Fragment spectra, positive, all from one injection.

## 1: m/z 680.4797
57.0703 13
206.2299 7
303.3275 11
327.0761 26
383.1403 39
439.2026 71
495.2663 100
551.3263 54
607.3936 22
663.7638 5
Likely Tris(2,4-di-tert-butylphenyl)phosphate, CC(C)(C)c1ccc(OP(=O)(Oc2ccc(C(C)(C)C)cc2C(C)(C)C)Oc2ccc(C(C)(C)C)cc2C(C)(C)C)c(C(C)(C)C)c1 (C42H63O4P, [M+NH4]+). Class: Organic phosphoric acids and derivatives. tR 6.5 min.
Ranked candidates for C42H63O4P [M+NH4]+: 82% Tris(2,4-di-tert-butylphenyl)phosphate, CC(C)(C)c1ccc(OP(=O)(Oc2ccc(C(C)(C)C)cc2C(C)(C)C)Oc2ccc(C(C)(C)C)cc2C(C)(C)C)c(C(C)(C)C)c1; 18% something else

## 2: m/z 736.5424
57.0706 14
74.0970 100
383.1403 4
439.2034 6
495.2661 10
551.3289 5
Ion formula probably C51H71NNaO+. This scan alone may not settle the call. tR 6.5 min.

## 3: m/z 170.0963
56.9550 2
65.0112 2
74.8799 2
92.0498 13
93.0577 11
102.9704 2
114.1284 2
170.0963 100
Neutral losses: C6H6 to 92.0498. The ion is C12H12N+. This scan alone may not settle the call. tR 6.6 min.

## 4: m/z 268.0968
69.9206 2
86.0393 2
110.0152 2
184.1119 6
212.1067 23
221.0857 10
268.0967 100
The ion is C16H14NO3+. tR 6.9 min.
Ranked candidates: 30% Coumarin 343, O=C(O)c1cc2cc3c4c(c2oc1=O)CCCN4CCC3 as [M+H-H2O]+; 4% 1-(4-methoxyphenyl)-4-phenylazetidine-2,3-dione, COc1ccc(N2C(=O)C(=O)C2c2ccccc2)cc1 as [M+H]+; 66% something else

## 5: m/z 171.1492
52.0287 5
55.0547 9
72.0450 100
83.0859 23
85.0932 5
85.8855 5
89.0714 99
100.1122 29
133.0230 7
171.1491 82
C9H19N2O+; most likely C9H18N2O as [M+H]+. No structure assigned. tR 7.1 min.
Ranked candidates for C9H18N2O [M+H]+: 27% 3-Cyclohexyl-1,1-dimethylurea, CN(C)C(=O)NC1CCCCC1; 73% something else

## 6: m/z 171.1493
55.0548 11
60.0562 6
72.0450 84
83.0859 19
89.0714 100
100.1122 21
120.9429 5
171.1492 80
Assigned ions: 100.1122 C6H14N+, 89.0714 C3H9N2O+, 72.0450 C3H6NO+. C9H19N2O+; most likely C9H18N2O as [M+H]+. No structure assigned. tR 7.4 min.
Ranked candidates for C9H18N2O [M+H]+: 28% 3-Cyclohexyl-1,1-dimethylurea, CN(C)C(=O)NC1CCCCC1; 72% something else

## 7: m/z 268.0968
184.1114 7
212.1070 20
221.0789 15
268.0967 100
The ion is C16H14NO3+. tR 7.4 min.
Ranked candidates: 30% Coumarin 343, O=C(O)c1cc2cc3c4c(c2oc1=O)CCCN4CCC3 as [M+H-H2O]+; 3% O=C1CCCc2ncc3cc4c(cc3c21)C(O)OC=C4 as [M+H]+; 67% something else

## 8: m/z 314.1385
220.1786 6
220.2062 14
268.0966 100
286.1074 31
Neutral losses: C2H4 to 286.1074, C2H6O to 268.0966. Main product ions: 286.1074 C16H16NO4+, 268.0966 C16H14NO3+. Tentatively Coumarin 314, CCOC(=O)c1cc2cc3c4c(c2oc1=O)CCCN4CCC3 (C18H19NO4, [M+H]+). Class: Coumarins and derivatives. tR 8.0 min.
Ranked candidates for C18H19NO4 [M+H]+: 66% Coumarin 314, CCOC(=O)c1cc2cc3c4c(c2oc1=O)CCCN4CCC3; 34% something else

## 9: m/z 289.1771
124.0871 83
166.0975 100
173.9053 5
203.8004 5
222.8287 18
C14H21N6O+; most likely C14H20N6O as [M+H]+. No structure assigned. This scan alone may not settle the call. tR 8.1 min.

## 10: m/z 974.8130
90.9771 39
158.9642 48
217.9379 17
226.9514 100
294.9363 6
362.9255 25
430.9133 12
Probably not a sample metabolite as such: salt cluster ion, C14H10O24F6Na13+. tR 8.1 min.

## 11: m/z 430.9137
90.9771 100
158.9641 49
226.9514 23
Probably not a sample metabolite as such: salt cluster ion, C6H6O12Na7+. tR 8.1 min.

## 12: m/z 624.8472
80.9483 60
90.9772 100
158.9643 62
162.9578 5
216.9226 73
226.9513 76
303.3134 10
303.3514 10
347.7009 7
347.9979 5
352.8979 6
Reads as inorganic or metal-containing ion. tR 8.2 min.

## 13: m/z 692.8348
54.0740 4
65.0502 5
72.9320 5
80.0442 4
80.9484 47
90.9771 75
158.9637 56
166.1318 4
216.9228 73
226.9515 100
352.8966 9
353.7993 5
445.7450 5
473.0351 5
Reads as inorganic or metal-containing ion. tR 8.2 min.

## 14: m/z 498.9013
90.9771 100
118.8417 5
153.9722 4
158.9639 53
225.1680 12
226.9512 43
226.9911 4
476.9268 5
Probably not a sample metabolite as such: salt cluster ion, C7H3O10F6Na6+. tR 8.2 min.

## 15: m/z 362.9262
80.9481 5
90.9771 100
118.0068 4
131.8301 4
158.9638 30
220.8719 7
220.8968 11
Reads as inorganic or metal-containing ion. tR 8.2 min.

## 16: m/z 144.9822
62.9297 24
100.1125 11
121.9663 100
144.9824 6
Reads as inorganic or metal-containing ion. tR 8.2 min.

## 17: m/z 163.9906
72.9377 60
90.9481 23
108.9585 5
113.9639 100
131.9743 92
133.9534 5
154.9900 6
Reads as inorganic or metal-containing ion. tR 8.2 min.

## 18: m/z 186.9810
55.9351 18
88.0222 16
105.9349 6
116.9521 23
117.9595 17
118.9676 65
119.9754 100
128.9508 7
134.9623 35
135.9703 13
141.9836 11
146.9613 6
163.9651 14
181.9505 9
Reads as inorganic or metal-containing ion. tR 8.2 min.

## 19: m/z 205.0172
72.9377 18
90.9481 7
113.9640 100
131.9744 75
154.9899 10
Reads as inorganic or metal-containing ion. tR 8.2 min.

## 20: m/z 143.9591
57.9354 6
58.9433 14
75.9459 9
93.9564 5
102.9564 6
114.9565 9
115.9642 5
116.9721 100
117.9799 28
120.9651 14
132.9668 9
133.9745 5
Reads as inorganic or metal-containing ion. tR 8.2 min.

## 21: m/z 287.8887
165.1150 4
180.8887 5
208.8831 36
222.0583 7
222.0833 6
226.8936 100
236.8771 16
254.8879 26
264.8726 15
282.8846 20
Reads as inorganic or metal-containing ion. tR 8.2 min.

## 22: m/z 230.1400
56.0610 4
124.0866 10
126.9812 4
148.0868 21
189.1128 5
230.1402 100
Assigned ions: 148.0868 C8H10N3+, 124.0866 C6H10N3+. C12H16N5+; most likely C12H15N5 as [M+H]+. No structure assigned. tR 8.2 min.

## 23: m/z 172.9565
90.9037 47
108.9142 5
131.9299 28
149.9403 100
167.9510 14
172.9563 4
Reads as inorganic or metal-containing ion. tR 8.2 min.

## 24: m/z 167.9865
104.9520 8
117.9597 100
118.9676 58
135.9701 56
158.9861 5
Reads as inorganic or metal-containing ion. tR 8.2 min.

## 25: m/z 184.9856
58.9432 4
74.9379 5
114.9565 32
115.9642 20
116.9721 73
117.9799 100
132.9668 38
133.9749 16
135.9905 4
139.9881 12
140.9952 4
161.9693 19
Reads as inorganic or metal-containing ion. tR 8.3 min.

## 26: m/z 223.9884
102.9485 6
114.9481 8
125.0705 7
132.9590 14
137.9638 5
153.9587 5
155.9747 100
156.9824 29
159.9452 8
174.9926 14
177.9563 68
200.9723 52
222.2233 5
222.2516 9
Reads as inorganic or metal-containing ion. tR 8.3 min.

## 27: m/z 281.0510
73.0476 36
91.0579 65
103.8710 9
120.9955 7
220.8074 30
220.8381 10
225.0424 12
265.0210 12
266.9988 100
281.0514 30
Reads as siloxane background ion. tR 8.3 min.

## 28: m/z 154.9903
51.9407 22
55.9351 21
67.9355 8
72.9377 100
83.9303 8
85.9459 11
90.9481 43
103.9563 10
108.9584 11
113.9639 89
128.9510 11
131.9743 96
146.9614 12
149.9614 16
Reads as inorganic or metal-containing ion. tR 8.3 min.

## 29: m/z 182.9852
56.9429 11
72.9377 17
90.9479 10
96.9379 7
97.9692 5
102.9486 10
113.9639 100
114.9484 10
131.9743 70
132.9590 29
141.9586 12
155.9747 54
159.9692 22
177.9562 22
Reads as inorganic or metal-containing ion. tR 8.3 min.

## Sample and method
MS platform: Q Exactive HF
Run type: pooled QC
Method: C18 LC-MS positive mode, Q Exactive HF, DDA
Dataset: Botrytis-Bacillus - Interaction
